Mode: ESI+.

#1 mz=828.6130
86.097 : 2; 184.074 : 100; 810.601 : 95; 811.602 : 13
Probably PC 38:3;O, C46H86NO9P, as [M+H]+.

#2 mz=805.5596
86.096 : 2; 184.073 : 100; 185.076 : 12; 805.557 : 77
Probably PC 38:7, C46H78NO8P, as [M+H]+. The selected precursor is its M+1 isotope peak.

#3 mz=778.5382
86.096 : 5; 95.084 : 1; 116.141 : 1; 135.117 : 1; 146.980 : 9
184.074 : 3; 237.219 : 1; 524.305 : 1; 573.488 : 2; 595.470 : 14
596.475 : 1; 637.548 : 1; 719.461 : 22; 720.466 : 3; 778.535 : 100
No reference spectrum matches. Formula: undetermined. Precursor loses C3H9N to 719.461. Small ions: 86.096 C5H12N+.

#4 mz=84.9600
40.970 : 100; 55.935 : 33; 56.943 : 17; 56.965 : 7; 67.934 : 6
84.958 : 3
Likely inorganic or metal-containing ion.

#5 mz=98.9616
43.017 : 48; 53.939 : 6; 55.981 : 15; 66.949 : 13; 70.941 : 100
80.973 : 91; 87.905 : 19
Likely inorganic or metal-containing ion.

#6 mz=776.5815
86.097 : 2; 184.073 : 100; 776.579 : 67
Probably PC 34:1;O, C42H82NO9P, as [M+H]+.

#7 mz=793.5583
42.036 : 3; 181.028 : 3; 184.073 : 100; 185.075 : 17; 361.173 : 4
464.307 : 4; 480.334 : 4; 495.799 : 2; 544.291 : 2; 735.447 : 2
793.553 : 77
Best ion formula, uncertain: C45H79NO8P+.

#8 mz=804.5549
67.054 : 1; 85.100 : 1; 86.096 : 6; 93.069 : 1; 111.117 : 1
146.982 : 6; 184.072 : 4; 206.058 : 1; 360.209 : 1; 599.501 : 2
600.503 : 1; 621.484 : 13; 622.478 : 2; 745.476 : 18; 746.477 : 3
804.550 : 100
Likely formula C44H80NO8P ([M+Na]+, ion C44H80NNaO8P+). Class: Glycerophospholipids.

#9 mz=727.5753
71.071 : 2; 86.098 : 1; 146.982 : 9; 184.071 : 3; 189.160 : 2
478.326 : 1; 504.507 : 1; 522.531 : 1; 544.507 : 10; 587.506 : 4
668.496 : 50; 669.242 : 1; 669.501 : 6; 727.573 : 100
Likely formula C39H81N2O6P ([M+Na]+, ion C39H81N2NaO6P+).

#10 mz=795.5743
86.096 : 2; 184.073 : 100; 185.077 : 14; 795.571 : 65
Best ion formula, uncertain: C45H81NO8P+.

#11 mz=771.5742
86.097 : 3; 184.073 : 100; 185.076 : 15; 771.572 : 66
Best ion formula, uncertain: C43H81NO8P+.

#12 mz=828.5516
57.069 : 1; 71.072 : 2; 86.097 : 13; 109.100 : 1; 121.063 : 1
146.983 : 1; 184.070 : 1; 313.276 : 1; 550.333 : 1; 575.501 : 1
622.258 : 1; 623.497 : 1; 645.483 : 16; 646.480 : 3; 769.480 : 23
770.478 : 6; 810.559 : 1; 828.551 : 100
Likely formula C46H80NO8P ([M+Na]+, ion C46H80NNaO8P+). Class: Glycerophospholipids.

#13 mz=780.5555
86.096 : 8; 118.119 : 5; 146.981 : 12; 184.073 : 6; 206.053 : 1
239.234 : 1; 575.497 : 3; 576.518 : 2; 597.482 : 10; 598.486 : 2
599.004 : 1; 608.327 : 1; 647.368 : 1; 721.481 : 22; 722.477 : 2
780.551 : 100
Ion formula C42H80NNaO8P+; adduct and structure open. Class: Glycerophospholipids.

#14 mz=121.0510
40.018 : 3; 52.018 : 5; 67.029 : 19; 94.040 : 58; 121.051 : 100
Likely Purine, c1ncc2nc[nH]c2n1 (C5H4N4, [M+H]+).
Candidates for C5H4N4 [M+H]+, with the chance of each: Purine, c1ncc2nc[nH]c2n1 (0.86); none of these (0.14)

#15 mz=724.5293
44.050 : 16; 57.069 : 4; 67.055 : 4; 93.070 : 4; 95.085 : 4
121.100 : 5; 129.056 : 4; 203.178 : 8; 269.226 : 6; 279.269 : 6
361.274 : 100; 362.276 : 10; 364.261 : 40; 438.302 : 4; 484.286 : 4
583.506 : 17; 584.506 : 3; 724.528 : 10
A weak lead: PE O-36:5, C41H74NO7P, [M+H]+.

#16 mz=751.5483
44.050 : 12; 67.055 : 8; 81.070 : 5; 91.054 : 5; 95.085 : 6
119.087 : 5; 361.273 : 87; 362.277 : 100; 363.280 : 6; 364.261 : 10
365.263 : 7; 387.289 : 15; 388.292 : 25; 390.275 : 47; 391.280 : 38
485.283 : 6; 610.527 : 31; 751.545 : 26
Ion formula C43H77NO7P+; adduct and structure open. The selected precursor is its M+1 isotope peak.

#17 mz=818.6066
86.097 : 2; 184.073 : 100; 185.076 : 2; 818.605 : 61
Likely formula C48H84NO7P ([M+H]+, ion C48H85NO7P+). Class: Glycerophospholipids.

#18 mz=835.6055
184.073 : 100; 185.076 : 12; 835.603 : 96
Probably PC 40:6, C48H84NO8P, as [M+H]+. The selected precursor is its M+1 isotope peak.

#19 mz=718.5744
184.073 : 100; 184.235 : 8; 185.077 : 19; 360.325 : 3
Probably PC O-32:1, C40H80NO7P, as [M+H]+.

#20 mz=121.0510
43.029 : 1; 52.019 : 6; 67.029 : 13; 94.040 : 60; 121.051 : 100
Likely Purine, c1ncc2nc[nH]c2n1 (C5H4N4, [M+H]+).
Candidates for C5H4N4 [M+H]+, with the chance of each: Purine, c1ncc2nc[nH]c2n1 (0.86); none of these (0.14)

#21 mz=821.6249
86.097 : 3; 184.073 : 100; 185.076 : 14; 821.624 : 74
Probably PC O-40:6, C48H86NO7P, as [M+H]+. The selected precursor is its M+1 isotope peak.

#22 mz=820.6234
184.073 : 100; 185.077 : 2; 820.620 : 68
Likely formula C48H86NO7P ([M+H]+, ion C48H87NO7P+). Class: Glycerophospholipids.

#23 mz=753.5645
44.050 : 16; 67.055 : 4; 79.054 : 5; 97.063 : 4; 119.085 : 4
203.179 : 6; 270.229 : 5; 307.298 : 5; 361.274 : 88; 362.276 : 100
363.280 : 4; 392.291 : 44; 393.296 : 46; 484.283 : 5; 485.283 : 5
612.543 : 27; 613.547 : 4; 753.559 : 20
Ion formula C43H79NO7P+; adduct and structure open. The selected precursor is its M+1 isotope peak.

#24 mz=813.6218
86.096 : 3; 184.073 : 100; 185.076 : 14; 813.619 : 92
Probably PC 38:3, C46H86NO8P, as [M+H]+. The selected precursor is its M+1 isotope peak.

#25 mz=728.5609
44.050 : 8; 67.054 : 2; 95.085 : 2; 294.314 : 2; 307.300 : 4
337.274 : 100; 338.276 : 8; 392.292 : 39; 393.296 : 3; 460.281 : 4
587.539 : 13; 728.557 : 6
A weak lead: PE O-36:3, C41H78NO7P, [M+H]+.

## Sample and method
Source: Homo sapiens
Instrument: 6545 Q-TOF LC/MS
Study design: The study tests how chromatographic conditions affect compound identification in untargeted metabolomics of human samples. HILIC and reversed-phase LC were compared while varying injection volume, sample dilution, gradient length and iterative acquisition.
Dose: 40 uL injection
Data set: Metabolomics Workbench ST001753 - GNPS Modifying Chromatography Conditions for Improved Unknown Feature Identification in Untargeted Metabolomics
